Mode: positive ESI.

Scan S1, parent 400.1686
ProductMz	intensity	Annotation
71.0862	10	C5H11+
80.9484	23
90.9770	13
128.9534	15
129.0547	9	C6H9O3+
135.0386	8
147.0654	8
212.8184	8
221.1069	100	C15H13N2+
222.1103	13
317.1591	7
352.2014	22	C21H26N3O2+ loss of OS
353.2045	10
400.1690	26	precursor
Result: Likely Quetiapine Sulfoxide, [O-][S+]1c2ccccc2N=C(N2CCN(CCOCCO)CC2)c2ccccc21 (C21H25N3O3S, [M+H]+). Elutes at 2.9 min.
Possible structures for C21H25N3O3S [M+H]+ (probability): Quetiapine Sulfoxide, [O-][S+]1c2ccccc2N=C(N2CCN(CCOCCO)CC2)c2ccccc21: 0.76; something else: 0.24

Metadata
Sample origin: Homo sapiens
MS platform: Q Exactive
Study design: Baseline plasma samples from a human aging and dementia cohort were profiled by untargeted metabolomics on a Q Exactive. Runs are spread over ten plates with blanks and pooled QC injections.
Run details: material: blood plasma
Project: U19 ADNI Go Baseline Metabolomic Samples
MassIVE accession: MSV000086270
